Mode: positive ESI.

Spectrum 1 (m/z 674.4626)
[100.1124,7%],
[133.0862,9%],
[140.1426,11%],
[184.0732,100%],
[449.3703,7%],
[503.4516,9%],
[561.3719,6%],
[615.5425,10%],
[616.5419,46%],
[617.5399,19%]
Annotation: Fragments with one fitting formula: 140.1426 C9H18N+, 133.0862 C6H13O3+, 100.1124 C6H14N+. No confident formula. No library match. Eluted at 23.8 min.

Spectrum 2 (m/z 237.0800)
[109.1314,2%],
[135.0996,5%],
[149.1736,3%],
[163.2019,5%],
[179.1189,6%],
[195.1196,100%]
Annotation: Best ion formula, uncertain: C10H13N4OS+. Some main peaks are unassigned, so the spectrum may be mixed. Eluted at 23.8 min.

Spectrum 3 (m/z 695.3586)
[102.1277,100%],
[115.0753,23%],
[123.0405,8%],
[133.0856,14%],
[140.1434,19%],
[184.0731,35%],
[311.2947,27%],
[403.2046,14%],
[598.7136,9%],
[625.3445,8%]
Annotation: Best ion formula, uncertain: C35H57N2O8P2+. This ion alone may not settle the call. (p = 0.54). Eluted at 23.9 min.
Fragment ions: 102.1277 = C6H16N+; 115.0753 = C6H11O2+; 123.0405 = C2H7N2O4+; 140.1434 = C9H18N+; 184.0731 = C5H15NO4P+; 311.2947 = C20H39O2+

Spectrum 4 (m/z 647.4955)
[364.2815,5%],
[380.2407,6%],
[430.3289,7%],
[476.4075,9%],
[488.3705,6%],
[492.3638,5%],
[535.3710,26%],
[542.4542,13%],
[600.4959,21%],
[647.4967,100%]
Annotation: Tentatively CCCCCCCCON1C(C)(C)CC(OC(=O)CCCCCCCCC(=O)OC2CC(C)(C)N(O)C(C)(C)C2)CC1(C)C or a related isomer (C36H68N2O6, [M+Na]+). (p = 0.50). Eluted at 23.9 min.
Fragment ions: 364.2815 = C20H39NNaO3+; 430.3289 = C25H45NNaO3+; 488.3705 = C28H51NNaO4+; 492.3638 = C27H51NNaO5+; 535.3710 = C28H52N2NaO6+; 647.4967 = precursor

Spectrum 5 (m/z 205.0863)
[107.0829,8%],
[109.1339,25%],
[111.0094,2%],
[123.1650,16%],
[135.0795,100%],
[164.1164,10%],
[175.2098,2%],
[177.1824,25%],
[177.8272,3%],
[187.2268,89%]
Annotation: Composition C12H13O3+; not identified further. A better scan would help confirm this. Some main peaks are unassigned, so the spectrum may be mixed. Eluted at 23.9 min.

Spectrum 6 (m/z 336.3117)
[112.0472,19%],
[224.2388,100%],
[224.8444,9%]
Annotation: Composition C19H38N5+; not identified further. A better scan would help confirm this. Eluted at 24.0 min.

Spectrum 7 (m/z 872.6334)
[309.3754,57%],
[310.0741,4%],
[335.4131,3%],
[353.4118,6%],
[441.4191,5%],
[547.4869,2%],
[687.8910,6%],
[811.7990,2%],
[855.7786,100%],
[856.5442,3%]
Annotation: Composition C44H90NO15+; not identified further. A better scan would help confirm this. Some main peaks are unassigned, so the spectrum may be mixed. Eluted at 24.1 min.

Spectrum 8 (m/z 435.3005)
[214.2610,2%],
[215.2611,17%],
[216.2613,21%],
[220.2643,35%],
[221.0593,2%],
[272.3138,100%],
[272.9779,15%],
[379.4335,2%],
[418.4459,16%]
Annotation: Composition C28H39N2O2+; not identified further. A better scan would help confirm this. Some main peaks are unassigned, so the spectrum may be mixed. Eluted at 24.2 min.

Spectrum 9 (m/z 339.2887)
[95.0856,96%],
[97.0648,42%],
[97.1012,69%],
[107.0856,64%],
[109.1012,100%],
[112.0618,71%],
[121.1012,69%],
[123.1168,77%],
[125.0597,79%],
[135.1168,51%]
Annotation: Ion C21H39O3+, likely [M+H]+ of C21H38O3; structure open. (p = 0.84). Eluted at 24.3 min.
Fragment ions: 95.0856 = C7H11+; 97.0648 = C6H9O+; 97.1012 = C7H13+; 107.0856 = C8H11+; 109.1012 = C8H13+; 121.1012 = C9H13+; 123.1168 = C9H15+; 125.0597 = C7H9O2+; 135.1168 = C10H15+

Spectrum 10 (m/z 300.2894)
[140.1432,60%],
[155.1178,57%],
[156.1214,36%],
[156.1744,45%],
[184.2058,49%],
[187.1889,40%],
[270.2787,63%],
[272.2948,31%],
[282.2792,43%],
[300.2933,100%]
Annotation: Ion C18H38NO2+, likely [M+H]+ of C18H37NO2; structure open. (p = 0.82). Eluted at 24.3 min.
Fragment ions: 140.1432 = C9H18N+; 156.1744 = C10H22N+; 184.2058 = C12H26N+; 270.2787 = C17H36NO+ (loss of CH2O); 272.2948 = C17H38NO+ (loss of CO); 282.2792 = C18H36NO+ (loss of H2O)

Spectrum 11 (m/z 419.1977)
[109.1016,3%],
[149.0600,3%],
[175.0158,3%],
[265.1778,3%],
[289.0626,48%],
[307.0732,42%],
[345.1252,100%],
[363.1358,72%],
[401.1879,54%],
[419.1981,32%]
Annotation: Best ion formula, uncertain: C23H32O5P+. (p = 0.68). Eluted at 24.4 min.
Fragment ions: 289.0626 = C15H14O4P+; 307.0732 = C15H16O5P+; 345.1252 = C19H22O4P+ (loss of C4H10O); 363.1358 = C19H24O5P+ (loss of C4H8); 401.1879 = C23H30O4P+ (loss of H2O); 419.1981 = precursor

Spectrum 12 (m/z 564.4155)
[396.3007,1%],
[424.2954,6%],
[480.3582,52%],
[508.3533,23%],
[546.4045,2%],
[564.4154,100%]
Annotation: Best ion formula, uncertain: C35H54N3O3+. (p = 0.52). Eluted at 24.4 min.
Fragment ions: 424.2954 = C26H38N3O2+; 480.3582 = C30H46N3O2+ (loss of C5H8O); 508.3533 = C31H46N3O3+ (loss of C4H8); 564.4154 = precursor

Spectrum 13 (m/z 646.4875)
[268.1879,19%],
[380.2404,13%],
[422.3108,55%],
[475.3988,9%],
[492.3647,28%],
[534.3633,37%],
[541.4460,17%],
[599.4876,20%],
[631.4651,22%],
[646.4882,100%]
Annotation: Formula candidates: C35H68NO9+ (91% of fragment height). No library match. Eluted at 24.6 min.

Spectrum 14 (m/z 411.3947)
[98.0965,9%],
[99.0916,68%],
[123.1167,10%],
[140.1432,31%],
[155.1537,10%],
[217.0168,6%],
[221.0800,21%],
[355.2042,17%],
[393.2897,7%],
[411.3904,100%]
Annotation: Fragments with one fitting formula: 155.1537 C9H19N2+, 140.1432 C9H18N+, 123.1167 C9H15+, 99.0916 C5H11N2+, 98.0965 C6H12N+. No confident formula. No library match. Eluted at 24.7 min.

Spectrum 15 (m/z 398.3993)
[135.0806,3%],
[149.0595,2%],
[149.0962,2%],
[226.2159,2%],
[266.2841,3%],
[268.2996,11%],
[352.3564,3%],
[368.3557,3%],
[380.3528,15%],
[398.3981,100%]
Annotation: Best ion formula, uncertain: C25H52NO2+. A better scan would help confirm this. Eluted at 24.7 min.

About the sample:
Organism or sample type: Homo sapiens
Acquired on: LTQ Orbitrap Velos
Time: 0 h
Material: primary human airway epithelial cells
Method: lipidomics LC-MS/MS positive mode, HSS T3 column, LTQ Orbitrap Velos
Treatment: icMERS-CoV infection
Study: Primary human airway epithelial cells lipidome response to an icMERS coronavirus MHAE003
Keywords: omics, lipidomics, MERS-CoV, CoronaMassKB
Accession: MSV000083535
